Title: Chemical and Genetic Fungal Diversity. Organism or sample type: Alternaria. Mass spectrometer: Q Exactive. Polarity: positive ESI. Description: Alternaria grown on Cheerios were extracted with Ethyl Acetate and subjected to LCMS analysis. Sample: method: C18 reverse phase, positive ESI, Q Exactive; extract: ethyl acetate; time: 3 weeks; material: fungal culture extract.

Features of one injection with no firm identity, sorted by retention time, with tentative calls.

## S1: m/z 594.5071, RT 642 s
95.0853 100 C7H11+
81.0697 95 C6H9+
109.1010 60 C8H13+
194.1172 57 C11H16NO2+
67.0542 55 C5H7+
69.0698 45 C5H9+
83.0854 45 C6H11+
279.2310 42 C18H31O2+
123.1165 38 C9H15+
121.1009 34
-> Ion formula probably C36H68NO5+.

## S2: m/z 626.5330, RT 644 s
313.2727 100 C19H37O3+
95.0853 49 C7H11+
81.0697 44 C6H9+
71.0854 36 C5H11+
57.0700 32 C4H9+
353.2675 31 C21H37O4+
109.1009 30 C8H13+
67.0541 28 C5H7+
69.0698 25 C5H9+
591.4972 25 C37H67O5+ loss of H2O + NH3
-> Ion C37H72NO6+, likely [M+NH4]+ of C37H68O6; structure open. Likely class: Glycerolipids.

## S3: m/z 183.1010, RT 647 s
183.1011 100 C10H15O3+ precursor
141.9830 15
123.0437 14 C7H7O2+ loss of C3H8O
111.0438 14 C6H7O2+ loss of C4H8O
165.0905 13 C10H13O2+ loss of H2O
118.9671 11
139.0751 9 C8H11O2+ loss of C2H4O
125.0595 9 C7H9O2+ loss of C3H6O
167.0697 6 C9H11O3+ loss of CH4
101.0344 5
-> Ion C10H15O3+, likely [M+H]+ of C10H14O3; structure open.

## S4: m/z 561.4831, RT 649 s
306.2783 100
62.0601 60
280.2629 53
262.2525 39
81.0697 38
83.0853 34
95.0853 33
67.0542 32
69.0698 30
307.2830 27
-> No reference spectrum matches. Tentative formulas, best first: C31H65N2O6+ (88% of fragment height). Fragments with one fitting formula: 95.0853 C7H11+, 83.0853 C6H11+, 81.0697 C6H9+, 69.0698 C5H9+, 67.0542 C5H7+, 62.0601 C2H8NO+.

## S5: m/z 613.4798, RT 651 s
123.0437 100 C7H7O2+
95.0853 93 C7H11+
81.0697 88 C6H9+
109.1010 67 C8H13+
613.4805 63 C37H66NaO5+ precursor
121.1009 61
107.0853 55 C8H11+
135.1164 52 C10H15+
349.2362 48 C21H33O4+
331.2259 40 C21H31O3+
-> Ion formula probably C37H66NaO5+. This ion alone may not settle the call.

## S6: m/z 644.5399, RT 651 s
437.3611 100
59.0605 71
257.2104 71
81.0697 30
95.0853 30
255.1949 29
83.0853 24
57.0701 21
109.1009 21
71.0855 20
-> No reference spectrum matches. No confident formula. Fragments with one fitting formula: 109.1009 C8H13+, 95.0853 C7H11+, 83.0853 C6H11+, 81.0697 C6H9+, 71.0855 C5H11+, 59.0605 C2H7N2+, 57.0701 C4H9+.

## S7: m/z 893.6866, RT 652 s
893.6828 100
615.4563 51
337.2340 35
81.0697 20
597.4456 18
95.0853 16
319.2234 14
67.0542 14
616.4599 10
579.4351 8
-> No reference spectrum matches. No confident formula. Fragments with one fitting formula: 95.0853 C7H11+, 81.0697 C6H9+, 67.0542 C5H7+.

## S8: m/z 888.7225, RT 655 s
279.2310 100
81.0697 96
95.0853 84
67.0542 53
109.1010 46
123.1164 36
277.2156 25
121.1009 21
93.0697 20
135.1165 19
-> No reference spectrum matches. No confident formula. Fragments with one fitting formula: 135.1165 C10H15+, 123.1164 C9H15+, 109.1010 C8H13+, 95.0853 C7H11+, 93.0697 C7H9+, 81.0697 C6H9+, 67.0542 C5H7+.

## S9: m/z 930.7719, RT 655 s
81.0697 100 C6H9+
95.0853 85 C7H11+
67.0542 68 C5H7+
109.1010 59 C8H13+
615.4970 44 C39H67O5+
93.0697 43 C7H9+
121.1010 42
135.1165 39 C10H15+
83.0853 39 C6H11+
771.6105 39 C48H83O7+
-> Ion C57H104NO8+, likely [M+NH4]+ of C57H100O8; structure open.

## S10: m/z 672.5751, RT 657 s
257.2104 100 C15H29O3+
255.1952 37 C15H27O3+
437.3609 29
81.0697 28 C6H9+
95.0854 26 C7H11+
83.0854 23 C6H11+
70.0184 21
109.1009 19 C8H13+
70.0223 16
285.2419 11 C17H33O3+
-> Ion formula probably C39H78NO7+.

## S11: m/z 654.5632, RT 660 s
339.2882 100 C21H39O3+
95.0853 67 C7H11+
81.0697 61 C6H9+
69.0698 47 C5H9+
83.0853 45 C6H11+
109.1010 45 C8H13+
67.0542 39 C5H7+
97.1009 34 C7H13+
121.1009 32
57.0701 27 C4H9+
-> Ion formula probably C39H76NO6+.

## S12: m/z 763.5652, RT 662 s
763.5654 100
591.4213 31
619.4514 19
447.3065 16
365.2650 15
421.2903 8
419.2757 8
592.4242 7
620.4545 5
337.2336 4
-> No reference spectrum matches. No confident formula.

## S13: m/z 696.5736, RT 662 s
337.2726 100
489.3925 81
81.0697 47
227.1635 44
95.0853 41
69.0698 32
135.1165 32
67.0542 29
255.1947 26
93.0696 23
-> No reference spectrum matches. No confident formula. Fragments with one fitting formula: 135.1165 C10H15+, 95.0853 C7H11+, 93.0696 C7H9+, 81.0697 C6H9+, 69.0698 C5H9+, 67.0542 C5H7+.

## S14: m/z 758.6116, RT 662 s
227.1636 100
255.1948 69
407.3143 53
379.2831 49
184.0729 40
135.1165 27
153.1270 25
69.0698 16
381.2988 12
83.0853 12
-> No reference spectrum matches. Tentative formulas, best first: C43H84NO9+ (93% of fragment height). Top candidate: [M+H]+ of C43H83NO9. Assuming C43H84NO9+: fragments: 407.3143 C25H43O4+, 381.2988 C23H41O4+, 379.2831 C23H39O4+, 255.1948 C15H27O3+, 227.1636 C13H23O3+, 153.1270 C10H17O+, 135.1165 C10H15+, 83.0853 C6H11+, 69.0698 C5H9+.

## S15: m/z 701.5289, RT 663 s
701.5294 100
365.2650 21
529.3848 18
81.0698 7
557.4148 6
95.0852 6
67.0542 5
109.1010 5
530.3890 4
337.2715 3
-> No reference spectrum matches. No confident formula. Fragments with one fitting formula: 109.1010 C8H13+, 95.0852 C7H11+, 81.0698 C6H9+, 67.0542 C5H7+.

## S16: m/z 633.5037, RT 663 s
633.5036 100 C37H70NaO6+ precursor
321.2389 23 C18H34NaO3+
377.2647 11 C21H38NaO4+
313.2725 4 C19H37O3+
57.0701 2 C4H9+
95.0852 2 C7H11+
81.0698 2 C6H9+
71.0853 2 C5H11+
378.2680 2
109.1010 2 C8H13+
-> Ion formula probably C37H70NaO6+.

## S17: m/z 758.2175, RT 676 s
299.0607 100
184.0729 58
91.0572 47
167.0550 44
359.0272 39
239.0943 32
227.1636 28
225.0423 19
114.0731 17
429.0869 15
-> Reads as siloxane background ion.

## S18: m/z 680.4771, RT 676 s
495.2646 100 C30H40O4P+
439.2018 59 C26H32O4P+
551.3273 45 C34H48O4P+
607.3894 42 C38H56O4P+ loss of C4H11N
663.4513 32 C42H64O4P+ loss of NH3
383.1396 28 C22H24O4P+
496.2681 18
57.0701 10 C4H9+ (piece *C(C)(C)C)
608.3928 10
440.2055 9
-> Likely Tris(2,4-di-tert-butylphenyl)phosphate, CC(C)(C)c1ccc(OP(=O)(Oc2ccc(C(C)(C)C)cc2C(C)(C)C)Oc2ccc(C(C)(C)C)cc2C(C)(C)C)c(C(C)(C)C)c1 (C42H63O4P, [M+NH4]+). Likely class: Organic phosphoric acids and derivatives.
Candidates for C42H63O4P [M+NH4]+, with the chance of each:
- Tris(2,4-di-tert-butylphenyl)phosphate, CC(C)(C)c1ccc(OP(=O)(Oc2ccc(C(C)(C)C)cc2C(C)(C)C)Oc2ccc(C(C)(C)C)cc2C(C)(C)C)c(C(C)(C)C)c1, p=0.86
- other, p=0.14

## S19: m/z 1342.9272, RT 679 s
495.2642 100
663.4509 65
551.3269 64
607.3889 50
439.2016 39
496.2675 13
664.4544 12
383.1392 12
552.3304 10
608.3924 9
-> Ion formula probably C84H130NO8P2+. This ion alone may not settle the call. Some main peaks are unassigned, so the spectrum may be mixed.

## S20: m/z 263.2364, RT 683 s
81.0697 100 C6H9+
95.0853 91 C7H11+
263.2362 89 C18H31O+ precursor
67.0542 62 C5H7+
109.1009 59 C8H13+
245.2258 52 C18H29+ loss of H2O
123.1165 34 C9H15+
133.1009 29 C10H13+
121.1007 28
93.0697 23 C7H9+
-> The ion is C18H31O+. Likely class: Fatty Acyls.

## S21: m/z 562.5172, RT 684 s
306.2782 100 C20H36NO+
62.0601 39 C2H8NO+
282.2784 20 C18H36NO+
324.2885 20 C20H38NO2+
307.2833 10
300.2887 5 C18H38NO2+
95.0853 3
81.0697 3
325.2918 2
98.0597 2
-> Ion C36H68NO3+, likely [M+H]+ of C36H67NO3; structure open. Likely class: Fatty Acyls.
Candidates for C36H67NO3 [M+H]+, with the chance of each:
- CCCCCC=CCC=CCCCCCCCC(=O)NCCOC(=O)CCCCCCCCCCCCCCC (in silico), p=0.15
- N-hexadecanoyl-N-(2-hydroxyethyl)octadeca-9,12-dienamide, CCCCCC=CCC=CCCCCCCCC(=O)N(CCO)C(=O)CCCCCCCCCCCCCCC, p=0.07
- 2-(hexadecanoylamino)ethyl (9Z,12Z)-octadeca-9,12-dienoate, CCCCCC=CCC=CCCCCCCCC(=O)OCCNC(=O)CCCCCCCCCCCCCCC, p=0.06
- other, p=0.72

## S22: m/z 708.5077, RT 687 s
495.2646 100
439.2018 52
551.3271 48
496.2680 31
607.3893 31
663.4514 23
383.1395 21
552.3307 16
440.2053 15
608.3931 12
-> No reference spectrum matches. Tentative formulas, best first: C46H66N3O3+ (58% of fragment height). Precursor loses C2H7N to 663.4514.

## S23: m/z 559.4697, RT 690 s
81.0697 100 C6H9+
95.0853 95 C7H11+
67.0542 57 C5H7+
109.1010 55 C8H13+
69.0698 44 C5H9+
123.1164 40 C9H15+
279.2313 31 C18H31O2+
83.0852 30 C6H11+
121.1007 30
97.1010 29 C7H13+
-> Ion formula probably C36H63O4+.

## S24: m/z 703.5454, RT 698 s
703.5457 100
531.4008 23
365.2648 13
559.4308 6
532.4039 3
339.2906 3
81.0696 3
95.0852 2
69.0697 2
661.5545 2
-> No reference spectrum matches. Tentative formulas, best first: C38H75N2O9+ (81% of fragment height). Fragments with one fitting formula: 95.0852 C7H11+, 81.0696 C6H9+, 69.0697 C5H9+.

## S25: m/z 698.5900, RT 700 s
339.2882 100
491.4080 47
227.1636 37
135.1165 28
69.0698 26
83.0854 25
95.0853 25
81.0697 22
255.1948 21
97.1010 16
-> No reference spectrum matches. No confident formula. Fragments with one fitting formula: 135.1165 C10H15+, 97.1010 C7H13+, 95.0853 C7H11+, 83.0854 C6H11+, 81.0697 C6H9+, 69.0698 C5H9+.

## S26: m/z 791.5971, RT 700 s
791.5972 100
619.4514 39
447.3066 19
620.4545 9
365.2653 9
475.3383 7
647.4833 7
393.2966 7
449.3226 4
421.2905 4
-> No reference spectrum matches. No confident formula.

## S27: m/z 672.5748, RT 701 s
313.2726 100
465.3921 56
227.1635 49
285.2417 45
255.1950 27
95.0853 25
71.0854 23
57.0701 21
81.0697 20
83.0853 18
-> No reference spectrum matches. Tentative formulas, best first: C39H78NO7+ (85% of fragment height). Assuming C39H78NO7+: fragments: 313.2726 C19H37O3+, 285.2417 C17H33O3+, 255.1950 C15H27O3+, 227.1635 C13H23O3+, 95.0853 C7H11+, 83.0853 C6H11+, 81.0697 C6H9+, 71.0854 C5H11+, 57.0701 C4H9+.

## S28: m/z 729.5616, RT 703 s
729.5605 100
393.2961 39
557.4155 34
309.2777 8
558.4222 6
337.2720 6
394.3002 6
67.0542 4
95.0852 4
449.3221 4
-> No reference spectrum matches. No confident formula. Fragments with one fitting formula: 95.0852 C7H11+, 67.0542 C5H7+.

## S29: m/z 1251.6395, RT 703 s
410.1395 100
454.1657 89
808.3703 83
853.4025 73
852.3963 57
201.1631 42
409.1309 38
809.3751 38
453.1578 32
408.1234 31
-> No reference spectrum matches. No confident formula.

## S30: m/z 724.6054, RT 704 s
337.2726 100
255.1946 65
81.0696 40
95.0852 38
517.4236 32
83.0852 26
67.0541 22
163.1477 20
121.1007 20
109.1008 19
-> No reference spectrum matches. Tentative formulas, best first: C43H82NO7+ (90% of fragment height). Top candidate: [M+H]+ of C43H81NO7. Assuming C43H82NO7+: main product ions: 337.2726 C21H37O3+, 255.1946 C15H27O3+, 163.1477 C12H19+, 109.1008 C8H13+, 95.0852 C7H11+, 83.0852 C6H11+, 81.0696 C6H9+, 67.0541 C5H7+.

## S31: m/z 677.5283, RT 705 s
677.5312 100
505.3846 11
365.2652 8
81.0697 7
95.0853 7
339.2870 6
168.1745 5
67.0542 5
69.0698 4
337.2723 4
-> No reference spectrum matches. No confident formula. Fragments with one fitting formula: 168.1745 C11H22N+, 95.0853 C7H11+, 81.0697 C6H9+, 69.0698 C5H9+, 67.0542 C5H7+.

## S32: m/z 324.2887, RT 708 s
62.0601 100 C2H8NO+
81.0697 14 C6H9+
95.0853 13 C7H11+
324.2883 12 C20H38NO2+ precursor
69.0697 9 C5H9+
67.0542 8 C5H7+
83.0851 7 C6H11+
109.1011 7 C8H13+
57.0700 7 C4H9+
71.0854 5 C5H11+
-> A weak lead: NAE 18:2, C20H37NO2, [M+H]+.

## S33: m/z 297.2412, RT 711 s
100.0754 100
279.2309 95 C18H31O2+ loss of H2O
256.2627 83
81.0698 77 C6H9+
95.0853 71 C7H11+
71.0854 64 C5H11+
99.0803 58 C6H11O+
109.1010 47 C8H13+
67.0543 39 C5H7+
121.1009 37
-> The ion is C18H33O3+.

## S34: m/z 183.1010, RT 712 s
183.1012 100 C10H15O3+ precursor
141.9830 19
123.0438 15 C7H7O2+ loss of C3H8O
111.0438 14 C6H7O2+ loss of C4H8O
118.9671 13
165.0906 12 C10H13O2+ loss of H2O
139.0751 11 C8H11O2+ loss of C2H4O
125.0594 9 C7H9O2+ loss of C3H6O
167.0696 6 C9H11O3+ loss of CH4
123.0800 5 C8H11O+ loss of C2H4O2
-> Ion C10H15O3+, likely [M+H]+ of C10H14O3; structure open.
